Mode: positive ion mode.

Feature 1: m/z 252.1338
109.076 → 100 [C6H9N2+]; 150.103 → 94 [C8H12N3+]; 208.145 → 67 [C11H18N3O+]; 136.062 → 33; 126.032 → 26 [C6H6O3+•]; 112.076 → 20 [C6H10NO+]; 151.087 → 16 [C8H11N2O+]; 96.068 → 12; 203.055 → 12; 157.035 → 10; 97.076 → 6 [C5H9N2+]; 95.060 → 6 [C5H7N2+]; 192.113 → 6 [C10H14N3O+]; 83.060 → 6 [C4H7N2+]; 223.066 → 6; 224.068 → 6; 146.060 → 5 [C9H8NO+]; 228.915 → 5; 162.078 → 5; 158.036 → 5; 143.033 → 4; 125.024 → 4; 190.135 → 4; 84.960 → 4; 252.135 → 3 [C12H18N3O3+ precursor]; 233.047 → 3; 119.019 → 3; 225.064 → 3
Ion formula probably C12H18N3O3+. Confidence 0.57. RT = 0.6 min

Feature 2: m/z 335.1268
99.026 → 100 [C5H7S+]; 188.074 → 59 [C8H14NO2S+]; 171.047 → 48 [C8H11O2S+]; 249.054 → 33 [C8H13N2O5S+]; 84.044 → 27 [C4H6NO+]; 130.050 → 25 [C5H8NO3+]; 84.081 → 17 [C5H10N+]; 88.039 → 17 [C3H6NO2+]; 289.020 → 15; 317.116 → 14 [C13H21N2O5S+]; 307.017 → 6; 122.027 → 5 [C3H8NO2S+]; 117.037 → 5 [C5H9OS+]; 142.068 → 5 [C7H12NS+]; 196.096 → 5 [C10H14NO3+]; 300.091 → 4 [C13H18NO5S+]; 171.076 → 4; 180.789 → 3; 255.015 → 3; 129.066 → 3; 200.058 → 3; 169.977 → 3; 105.900 → 3; 88.972 → 3; 50.958 → 2
Ion formula probably C13H23N2O6S+. Confidence 0.83. RT = 0.7 min

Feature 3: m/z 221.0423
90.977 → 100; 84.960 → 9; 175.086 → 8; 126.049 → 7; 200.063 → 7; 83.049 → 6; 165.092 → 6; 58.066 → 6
Ion formula probably C9H10NaO5+. Another ion of the same compound would help confirm this. Much of the strong signal is not assigned to this ion. RT = 0.9 min

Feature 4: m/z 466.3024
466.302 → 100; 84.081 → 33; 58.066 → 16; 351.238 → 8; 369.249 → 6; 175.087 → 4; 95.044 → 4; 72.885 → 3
Low-mass fragments fit 84.081 C5H10N+, 58.066 C3H8N+. Possible markers: 84.081 (lysine or pipecolate immonium). Ranked ion formulas (unconfirmed): C22H44NO9+ (score 0.18, explains 72%). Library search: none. RT = 1.0 min

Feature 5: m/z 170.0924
170.092 → 100 [C7H12N3O2+ precursor]; 109.076 → 55 [C6H9N2+]; 96.068 → 48; 126.103 → 33 [C6H12N3+]; 89.071 → 22 [C3H9N2O+]; 88.953 → 20; 97.076 → 13 [C5H9N2+]; 72.045 → 11 [C3H6NO+]; 147.945 → 10; 128.951 → 8; 111.007 → 7; 146.982 → 4; 153.091 → 4; 106.964 → 4; 129.020 → 3; 125.071 → 3 [C6H9N2O+]; 141.055 → 3; 147.970 → 3; 107.085 → 3; 68.998 → 3 [C3HO2+]; 67.055 → 3 [C5H7+]; 146.961 → 3; 109.101 → 3; 128.020 → 2; 56.965 → 2; 129.935 → 2; 157.010 → 2; 128.971 → 2
Tentatively 3-methylhistidine, Cn1cncc1CC(N)C(=O)O or a related isomer (C7H11N3O2, [M+H]+). Confidence 0.65. RT = 1.3 min.
Candidates for C7H11N3O2 [M+H]+, with the chance of each: 0.44 3-methylhistidine, Cn1cncc1CC(N)C(=O)O; 0.03 1-Methyl-L-histidine, Cn1cnc(CC(N)C(=O)O)c1; 0.53 something else

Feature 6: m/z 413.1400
136.062 → 100 [C5H6N5+ protonated adenine]; 162.041 → 77 [C6H4N5O+]; 281.099 → 62; 120.066 → 8 [C4H10NO3+ (*NC(C(=O)O)C(C)O)]; 149.105 → 4; 265.833 → 4; 369.080 → 3; 130.159 → 3; 411.028 → 3; 167.956 → 3; 123.122 → 3
Likely N6-Threonylcarbamoyladenosine, CC(O)C(NC(=O)Nc1ncnc2c1ncn2C1OC(CO)C(O)C1O)C(=O)O (C15H20N6O8, [M+H]+). Class: Purine nucleosides. Confidence 0.76. RT = 1.4 min.
Candidates for C15H20N6O8 [M+H]+, with the chance of each: 0.76 N6-Threonylcarbamoyladenosine, CC(O)C(NC(=O)Nc1ncnc2c1ncn2C1OC(CO)C(O)C1O)C(=O)O; 0.24 something else

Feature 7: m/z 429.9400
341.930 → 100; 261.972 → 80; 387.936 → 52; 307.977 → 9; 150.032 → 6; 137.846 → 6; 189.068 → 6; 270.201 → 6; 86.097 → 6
Likely inorganic or metal-containing ion. Confidence 0.65. RT = 1.5 min

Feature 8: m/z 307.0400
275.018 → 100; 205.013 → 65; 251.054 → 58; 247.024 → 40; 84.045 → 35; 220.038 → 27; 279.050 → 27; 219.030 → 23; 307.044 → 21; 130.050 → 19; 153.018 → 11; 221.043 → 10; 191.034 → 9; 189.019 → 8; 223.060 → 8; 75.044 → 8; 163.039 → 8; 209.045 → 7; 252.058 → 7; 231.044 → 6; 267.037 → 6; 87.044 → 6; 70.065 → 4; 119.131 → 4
Low-mass fragments fit 87.044 C4H7O2+, 84.045 C4H6NO+, 75.044 C3H7O2+. Possible markers: 84.045 (glutamate or glutamine fragment). Formula: undetermined. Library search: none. RT = 1.5 min

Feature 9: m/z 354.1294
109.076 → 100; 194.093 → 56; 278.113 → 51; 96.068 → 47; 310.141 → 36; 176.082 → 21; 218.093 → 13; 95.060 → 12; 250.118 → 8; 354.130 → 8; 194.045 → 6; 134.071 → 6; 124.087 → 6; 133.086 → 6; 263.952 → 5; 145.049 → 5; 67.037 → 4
Losses from the precursor: CO2 to 310.141. Ranked ion formulas (unconfirmed): C15H20N3O7+ (score 0.80, explains 94%). The first would be C15H19N3O7 as [M+H]+. If C15H20N3O7+: main product ions: 310.141 C14H20N3O5+, 278.113 C13H16N3O4+, 250.118 C12H16N3O3+, 218.093 C11H12N3O2+, 194.093 C9H12N3O2+, 194.045 C9H8NO4+, 176.082 C9H10N3O+, 145.049 C6H9O4+, 134.071 C7H8N3+, 133.086 C6H13O3+, 124.087 C6H10N3+, 109.076 C6H9N2+, 95.060 C5H7N2+. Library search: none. RT = 1.5 min

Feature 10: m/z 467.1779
166.086 → 100 [C9H12NO2+]; 120.081 → 85 [C8H10N+]; 186.091 → 63 [C12H12NO+]; 295.129 → 39 [C14H19N2O5+]; 232.097 → 26 [C13H14NO3+]; 84.045 → 25 [C4H6NO+]; 130.050 → 23 [C5H8NO3+]; 102.055 → 23 [C4H8NO2+]; 84.081 → 18 [C5H10N+]; 86.097 → 11 [C5H12N+]; 173.055 → 11 [C6H9N2O4+]; 277.118 → 10 [C14H17N2O4+]; 145.061 → 9 [C5H9N2O3+]; 187.072 → 9 [C7H11N2O4+]; 127.051 → 8 [C5H7N2O2+]; 170.045 → 8 [C7H8NO4+]; 85.040 → 8 [C3H5N2O+]; 467.171 → 6; 99.056 → 5 [C4H7N2O+]; 234.181 → 5; 60.091 → 5
Ion formula probably C20H27N4O9+. Confidence 0.80. RT = 1.6 min

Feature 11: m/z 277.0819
277.081 → 100 [C13H13N2O5+ precursor]; 173.071 → 37 [C10H9N2O+]; 203.082 → 35 [C11H11N2O2+]; 145.076 → 13 [C9H9N2+]; 157.076 → 6 [C10H9N2+]; 84.960 → 5; 205.098 → 5 [C11H13N2O2+]; 199.050 → 5 [C11H7N2O2+]; 159.092 → 5 [C10H11N2+]; 228.049 → 4; 235.169 → 4; 84.045 → 3 [C4H6NO+]; 61.979 → 2
C13H13N2O5+; most likely C13H12N2O5 as [M+H]+. No structure assigned. Confidence 0.70. RT = 1.8 min.
Candidates for C13H12N2O5 [M+H]+, with the chance of each: 0.34 3-formyl-2-imidazo[1,2-a]pyridin-3-ylpentanedioic acid, O=CC(CC(=O)O)C(C(=O)O)c1cnc2ccccn12; 0.05 2-[(4-methyl-3-oxoquinoxalin-2-yl)methyl]propanedioic acid, Cn1c(=O)c(CC(C(=O)O)C(=O)O)nc2ccccc21; 0.61 something else

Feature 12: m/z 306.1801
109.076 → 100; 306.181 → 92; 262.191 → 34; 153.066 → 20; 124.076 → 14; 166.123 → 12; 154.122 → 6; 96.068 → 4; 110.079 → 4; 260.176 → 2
Losses from the precursor: CO2 to 262.191. Ranked ion formulas (unconfirmed): C16H24N3O3+ (score 0.81, explains 93%). The first would be C16H23N3O3 as [M+H]+. If C16H24N3O3+: peaks explained: 262.191 C15H24N3O+, 166.123 C10H16NO+, 154.122 C9H16NO+, 153.066 C7H9N2O2+, 124.076 C7H10NO+, 109.076 C6H9N2+. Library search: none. RT = 2.0 min

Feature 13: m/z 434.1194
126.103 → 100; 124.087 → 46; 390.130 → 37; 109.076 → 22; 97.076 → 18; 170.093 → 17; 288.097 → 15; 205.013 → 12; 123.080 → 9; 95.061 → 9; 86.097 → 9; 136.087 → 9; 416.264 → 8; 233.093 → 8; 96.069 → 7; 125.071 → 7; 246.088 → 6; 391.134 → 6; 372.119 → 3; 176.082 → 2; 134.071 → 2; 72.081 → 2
Losses from the precursor: CO2 to 390.130. Ranked ion formulas (unconfirmed): C19H20N3O9+ (score 0.55, explains 93%). The first would be C19H19N3O9 as [M+H]+. If C19H20N3O9+: fragments: 390.130 C18H20N3O7+, 288.097 C14H14N3O4+, 246.088 C12H12N3O3+, 233.093 C12H13N2O3+, 170.093 C7H12N3O2+, 136.087 C7H10N3+, 126.103 C6H12N3+, 125.071 C6H9N2O+, 124.087 C6H10N3+, 109.076 C6H9N2+, 97.076 C5H9N2+, 95.061 C5H7N2+, 86.097 C5H12N+. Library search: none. RT = 2.0 min

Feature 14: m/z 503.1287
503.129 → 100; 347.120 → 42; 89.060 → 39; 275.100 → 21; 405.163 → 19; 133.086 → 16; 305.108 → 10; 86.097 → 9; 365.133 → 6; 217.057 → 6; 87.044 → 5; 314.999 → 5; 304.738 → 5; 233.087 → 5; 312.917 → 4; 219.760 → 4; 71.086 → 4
Low-mass fragments fit 133.086 C6H13O3+, 89.060 C4H9O2+, 87.044 C4H7O2+, 86.097 C5H12N+, 71.086 C5H11+. Possible markers: 133.086 (polyethylene glycol unit), 89.060 (polyethylene glycol unit), 86.097 (leucine or isoleucine immonium). Formula: undetermined. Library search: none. RT = 2.0 min

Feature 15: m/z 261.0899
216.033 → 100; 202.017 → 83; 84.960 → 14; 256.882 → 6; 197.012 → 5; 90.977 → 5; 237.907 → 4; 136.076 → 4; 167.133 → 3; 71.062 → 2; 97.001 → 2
Losses from the precursor: C2H7N to 216.033, C3H9N to 202.017. Ranked ion formulas (unconfirmed): C13H14ClN4+ (score 0.67, explains 55%); C10H17N2O4S+ (score 0.20, explains 55%). The first would be C13H13ClN4 as [M+H]+. If C13H14ClN4+: fragment formulas: 216.033 C11H7ClN3+, 202.017 C10H5ClN3+. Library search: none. RT = 2.0 min

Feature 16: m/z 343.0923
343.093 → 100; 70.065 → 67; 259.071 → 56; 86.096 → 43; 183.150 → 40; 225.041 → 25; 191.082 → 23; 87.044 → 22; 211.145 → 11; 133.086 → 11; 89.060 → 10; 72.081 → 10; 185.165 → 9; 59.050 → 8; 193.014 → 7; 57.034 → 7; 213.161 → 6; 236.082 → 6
Low-mass fragments fit 133.086 C6H13O3+, 89.060 C4H9O2+, 87.044 C4H7O2+, 86.096 C5H12N+, 72.081 C4H10N+, 70.065 C4H8N+, 59.050 C3H7O+, 57.034 C3H5O+. Possible markers: 133.086 (polyethylene glycol unit), 86.096 (leucine or isoleucine immonium), 70.065 (proline immonium). Formula: undetermined. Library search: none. RT = 2.1 min

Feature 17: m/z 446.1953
179.049 → 100; 139.112 → 83 [C9H15O+]; 76.022 → 78 [C2H6NS+]; 162.022 → 73 [C5H8NO3S+]; 308.091 → 29 [C10H18N3O6S+]; 233.059 → 28; 144.011 → 18 [C5H6NO2S+]; 130.050 → 17 [C5H8NO3+]; 103.075 → 15 [C5H11O2+]; 116.017 → 12 [C4H6NOS+]; 84.045 → 12 [C4H6NO+]; 59.050 → 10 [C3H7O+]; 89.060 → 10 [C4H9O2+]; 83.049 → 9 [C5H7O+]; 133.086 → 5 [C6H13O3+]; 245.060 → 4; 142.032 → 4; 79.054 → 4; 86.097 → 3; 215.050 → 3; 291.060 → 3; 177.111 → 3; 170.027 → 3; 93.070 → 2; 233.190 → 2; 58.996 → 2; 140.115 → 2; 147.101 → 2
C19H32N3O7S+; most likely C19H31N3O7S as [M+H]+. No structure assigned. Class: Carboxylic acids and derivatives. Confidence 0.82. RT = 2.1 min.
Candidates, with the chance of each: 0.06 GSHNA, CCCCCC1OC(O)CC1SCC(NC(=O)CCC(N)C(=O)O)C(=O)NCC(=O)O as [M+H-H2O]+; 0.04 CCCCC=CC(CC=O)SCC(NC(=O)CCC(N)C(=O)O)C(=O)NCC(=O)O as [M+H]+; 0.03 4-hydroxynonenal glutathione, CCCCCC(O)C(CC=O)SCC(NC(=O)CCC(N)C(=O)O)C(=O)NCC(=O)O as [M+H-H2O]+; 0.87 something else

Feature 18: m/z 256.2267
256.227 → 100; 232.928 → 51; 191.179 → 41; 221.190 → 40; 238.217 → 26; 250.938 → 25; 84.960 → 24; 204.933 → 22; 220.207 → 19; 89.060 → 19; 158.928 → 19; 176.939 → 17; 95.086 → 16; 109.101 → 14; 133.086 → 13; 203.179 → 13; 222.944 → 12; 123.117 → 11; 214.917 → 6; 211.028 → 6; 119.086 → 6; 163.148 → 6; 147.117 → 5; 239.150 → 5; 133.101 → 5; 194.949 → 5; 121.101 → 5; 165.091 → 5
Ion formula probably C15H30NO2+. RT = 2.2 min

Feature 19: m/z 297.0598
179.034 → 100 [C9H7O4+]; 193.049 → 88 [C10H9O4+]; 223.024 → 81 [C10H7O6+]; 237.039 → 57 [C11H9O6+]; 232.928 → 52; 250.938 → 31; 84.960 → 18; 265.034 → 15 [C12H9O7+]; 204.933 → 13; 151.039 → 10 [C8H7O3+]; 176.938 → 10; 178.026 → 6; 214.917 → 6; 158.928 → 5; 221.045 → 5 [C11H9O5+]; 180.037 → 5; 137.060 → 4 [C8H9O2+]; 224.028 → 4; 235.094 → 3; 238.043 → 3; 253.071 → 3; 87.044 → 3; 194.053 → 3; 161.212 → 3; 236.162 → 2; 95.049 → 2; 73.973 → 2; 123.043 → 2
Ion formula probably C13H13O8+. Confidence 0.58. RT = 2.4 min

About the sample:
Source given for the study: environmental samples
Acquired on: Q Exactive
Preparation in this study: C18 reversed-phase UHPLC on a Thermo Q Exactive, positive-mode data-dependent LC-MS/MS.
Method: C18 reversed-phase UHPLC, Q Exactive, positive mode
Data set: EMP 500 Metabolomics
